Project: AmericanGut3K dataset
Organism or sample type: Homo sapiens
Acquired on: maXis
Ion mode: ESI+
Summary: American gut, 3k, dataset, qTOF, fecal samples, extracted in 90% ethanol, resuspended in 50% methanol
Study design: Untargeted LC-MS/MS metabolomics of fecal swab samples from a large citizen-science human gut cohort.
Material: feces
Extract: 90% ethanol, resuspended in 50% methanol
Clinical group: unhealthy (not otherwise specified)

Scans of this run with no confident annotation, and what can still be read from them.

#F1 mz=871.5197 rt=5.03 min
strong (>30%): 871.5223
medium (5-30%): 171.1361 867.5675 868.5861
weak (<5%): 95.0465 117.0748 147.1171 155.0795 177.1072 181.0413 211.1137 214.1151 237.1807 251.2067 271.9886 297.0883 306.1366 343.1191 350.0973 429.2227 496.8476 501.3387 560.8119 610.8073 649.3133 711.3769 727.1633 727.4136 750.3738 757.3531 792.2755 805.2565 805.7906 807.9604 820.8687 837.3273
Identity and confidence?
Best ion formula, uncertain: C40H80NaO18+. This ion alone may not settle the call.

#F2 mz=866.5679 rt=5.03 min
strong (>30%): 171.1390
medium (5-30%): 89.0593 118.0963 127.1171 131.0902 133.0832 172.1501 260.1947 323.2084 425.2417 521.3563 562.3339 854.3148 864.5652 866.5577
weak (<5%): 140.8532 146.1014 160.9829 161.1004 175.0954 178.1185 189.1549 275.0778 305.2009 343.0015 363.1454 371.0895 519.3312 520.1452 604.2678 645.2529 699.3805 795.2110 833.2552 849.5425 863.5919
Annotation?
Best ion formula, uncertain: C40H84NO18+. A better scan would help confirm this.

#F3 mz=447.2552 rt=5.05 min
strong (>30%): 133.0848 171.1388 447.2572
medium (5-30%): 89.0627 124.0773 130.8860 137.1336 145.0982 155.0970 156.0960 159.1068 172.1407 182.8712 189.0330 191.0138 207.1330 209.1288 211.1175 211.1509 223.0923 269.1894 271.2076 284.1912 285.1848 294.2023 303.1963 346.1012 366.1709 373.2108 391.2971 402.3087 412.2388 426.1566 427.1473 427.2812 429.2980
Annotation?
Best ion formula, uncertain: C20H40NaO9+. This ion alone may not settle the call.

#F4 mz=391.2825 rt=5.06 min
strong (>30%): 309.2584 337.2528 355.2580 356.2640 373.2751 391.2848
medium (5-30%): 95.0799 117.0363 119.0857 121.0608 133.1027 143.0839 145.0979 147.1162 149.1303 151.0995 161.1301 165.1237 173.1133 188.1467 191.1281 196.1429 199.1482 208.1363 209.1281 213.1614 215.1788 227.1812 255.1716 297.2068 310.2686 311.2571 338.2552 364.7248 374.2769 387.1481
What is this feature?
Ion formula C24H39O4+; adduct and structure open. A better scan would help confirm this.

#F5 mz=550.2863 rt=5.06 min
strong (>30%): 131.0847 [C10H11+] 173.1316 [C13H17+] 471.2599 [C24H39O9+ loss of CH5NO3] 473.2367 [C23H37O10+ loss of C2H7NO2] 474.2455 [C23H38O10+•] 493.2366
medium (5-30%): 91.0523 131.9513 133.0981 143.0828 145.1012 [C11H13+] 157.1053 181.0657 185.1312 [C14H17+] 187.1578 194.0632 195.0203 199.0017 213.1589 221.1349 231.1702 233.1507 234.1199 271.1307 [C17H19O3+] 289.1783 [C18H25O3+] 371.1821 411.2270 432.2104 433.2252 [C17H37O12+] 472.2634 487.7909 492.2341 505.1950 547.3369 547.3856 548.3234
What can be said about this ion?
Best ion formula, uncertain: C25H44NO12+. Confidence 0.82.

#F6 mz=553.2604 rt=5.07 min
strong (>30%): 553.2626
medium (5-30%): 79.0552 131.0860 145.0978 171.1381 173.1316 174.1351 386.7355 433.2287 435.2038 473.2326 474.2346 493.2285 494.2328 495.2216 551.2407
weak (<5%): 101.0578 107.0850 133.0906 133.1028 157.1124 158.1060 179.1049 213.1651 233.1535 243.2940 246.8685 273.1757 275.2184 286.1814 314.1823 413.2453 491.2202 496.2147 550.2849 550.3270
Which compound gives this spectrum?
Best ion formula, uncertain: C26H42NaO11+. A better scan would help confirm this.

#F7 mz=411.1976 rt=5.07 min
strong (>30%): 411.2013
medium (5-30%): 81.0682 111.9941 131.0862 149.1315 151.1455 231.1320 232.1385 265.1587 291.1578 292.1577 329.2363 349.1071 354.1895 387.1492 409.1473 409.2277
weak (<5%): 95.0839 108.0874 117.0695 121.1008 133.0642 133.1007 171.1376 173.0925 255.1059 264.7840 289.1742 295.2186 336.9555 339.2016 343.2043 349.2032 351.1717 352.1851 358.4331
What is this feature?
Neutral losses: C6H12O6 to 231.1320. By mass alone: 149.1315 C11H17+, 133.1007 C10H13+, 131.0862 C10H11+, 121.1008 C9H13+, 117.0695 C9H9+.

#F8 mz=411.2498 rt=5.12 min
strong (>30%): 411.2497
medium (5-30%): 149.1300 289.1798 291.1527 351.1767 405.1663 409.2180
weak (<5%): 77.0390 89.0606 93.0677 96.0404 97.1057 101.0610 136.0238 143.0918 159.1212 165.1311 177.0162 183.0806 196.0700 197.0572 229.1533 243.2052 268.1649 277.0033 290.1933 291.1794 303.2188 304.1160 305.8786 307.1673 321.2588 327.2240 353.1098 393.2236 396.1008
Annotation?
Best ion formula, uncertain: C24H36NaO4+. A better scan would help confirm this.

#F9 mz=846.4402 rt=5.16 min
strong (>30%): 119.0852 [C9H11+] 415.2108 [C24H31O6+]
medium (5-30%): 135.0801 [C9H11O+] 141.0586 147.0686 161.1004 235.1457 237.1720 243.2110 [C18H27+] 245.1363 [C12H21O5+] 257.0838 281.1355 296.1171 328.2457 [C18H34NO4+] 385.1425 [C25H21O4+] 416.2108 [C16H34NO11+] 417.2100 [C20H33O9+] 432.2390 [C24H34NO6+] 433.2347 [C28H33O4+] 437.1919 [C33H25O+] 461.1920 485.8063 491.0506 527.3806 532.3171 545.2121 585.3150 586.3057 648.6523 690.4101 763.5227 771.3446 772.1475 783.3418 786.1047 843.5762
Annotation?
Best ion formula, uncertain: C48H64NO12+. This ion alone may not settle the call. Confidence 0.72.

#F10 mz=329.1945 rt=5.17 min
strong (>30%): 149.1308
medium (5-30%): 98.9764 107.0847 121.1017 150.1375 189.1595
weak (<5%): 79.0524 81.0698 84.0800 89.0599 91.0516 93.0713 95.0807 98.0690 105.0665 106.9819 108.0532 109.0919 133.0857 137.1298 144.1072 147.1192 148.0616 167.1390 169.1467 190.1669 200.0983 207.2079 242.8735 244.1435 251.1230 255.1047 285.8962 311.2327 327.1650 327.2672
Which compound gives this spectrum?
Ion formula C17H29O6+; adduct and structure open. A better scan would help confirm this. Some main peaks are unassigned, so the spectrum may be mixed.

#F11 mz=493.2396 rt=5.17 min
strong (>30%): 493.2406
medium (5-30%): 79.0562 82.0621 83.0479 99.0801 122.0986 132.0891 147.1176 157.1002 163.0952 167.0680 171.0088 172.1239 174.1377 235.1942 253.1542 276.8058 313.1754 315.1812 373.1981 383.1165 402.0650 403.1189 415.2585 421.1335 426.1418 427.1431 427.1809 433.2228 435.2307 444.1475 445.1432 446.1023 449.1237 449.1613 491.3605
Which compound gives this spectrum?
Best ion formula, uncertain: C24H38NaO9+. A better scan would help confirm this.

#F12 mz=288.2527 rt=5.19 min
strong (>30%): 88.0751 [C4H10NO+] 106.0856 [C4H12NO2+] 227.2009 [C14H27O2+ loss of C2H7NO] 288.2513 [C16H34NO3+ precursor]
medium (5-30%): 109.0995 137.1297 162.0426 165.1247 180.9761 184.9772 243.2537 245.9280 270.2387
weak (<5%): 94.9004 108.0464 149.0968 175.0440 211.2081 223.1559 242.2551
Best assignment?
Tentatively CCCCCCCCCCCCCNC(CO)C(=O)O or a related isomer (C16H33NO3, [M+H]+). A better scan would help confirm this. Confidence 0.69.
Ranked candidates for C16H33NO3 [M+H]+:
- CCCCCCCCCCCCCNC(CO)C(=O)O (0.09)
- 2-(dodecylamino)-4-hydroxybutanoic acid, CCCCCCCCCCCCNC(CCO)C(=O)O (0.06)
- other (0.85)

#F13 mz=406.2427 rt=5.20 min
strong (>30%): 149.1316 [C11H17+]
medium (5-30%): 107.0846 [C8H11+] 150.1370 267.1916 269.1793 329.1898 330.1902
weak (<5%): 79.0554 81.0685 83.0796 93.0260 93.0677 94.0775 95.0769 109.0984 121.0950 127.0768 167.1436 168.1517 183.1329 187.1277 189.1679 191.1001 208.1767 209.1307 209.1483 211.1425 233.7464 235.1451 266.0636 287.1985 317.1619 323.2501 327.2191 327.2566 406.2445 [C19H36NO8+ precursor]
Identity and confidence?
Best ion formula, uncertain: C19H36NO8+. A better scan would help confirm this. Confidence 0.79.

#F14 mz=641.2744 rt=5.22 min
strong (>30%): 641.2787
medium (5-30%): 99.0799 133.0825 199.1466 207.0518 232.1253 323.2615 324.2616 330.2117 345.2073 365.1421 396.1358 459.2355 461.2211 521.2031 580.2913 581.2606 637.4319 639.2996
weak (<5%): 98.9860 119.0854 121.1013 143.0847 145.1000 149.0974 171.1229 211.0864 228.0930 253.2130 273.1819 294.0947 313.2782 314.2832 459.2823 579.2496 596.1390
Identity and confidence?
By mass alone: 143.0847 C11H11+, 121.1013 C9H13+, 119.0854 C9H11+.

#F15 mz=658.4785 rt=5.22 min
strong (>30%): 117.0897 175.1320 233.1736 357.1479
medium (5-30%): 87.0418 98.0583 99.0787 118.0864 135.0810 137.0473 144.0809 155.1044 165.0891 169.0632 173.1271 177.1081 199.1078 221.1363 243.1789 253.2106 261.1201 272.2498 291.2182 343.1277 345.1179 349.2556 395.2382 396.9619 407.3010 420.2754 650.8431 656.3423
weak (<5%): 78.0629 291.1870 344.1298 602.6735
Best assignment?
By mass alone: 144.0809 C10H10N+, 135.0810 C9H11O+, 118.0864 C5H12NO2+.

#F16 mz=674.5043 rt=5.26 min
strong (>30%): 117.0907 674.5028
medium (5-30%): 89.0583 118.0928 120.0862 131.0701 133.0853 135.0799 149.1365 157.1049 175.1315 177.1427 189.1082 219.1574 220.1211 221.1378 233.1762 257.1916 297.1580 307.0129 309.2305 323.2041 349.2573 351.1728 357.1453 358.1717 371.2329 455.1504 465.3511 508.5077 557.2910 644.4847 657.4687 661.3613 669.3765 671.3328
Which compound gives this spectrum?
Ion formula C33H72NO12+; adduct and structure open. A better scan would help confirm this.
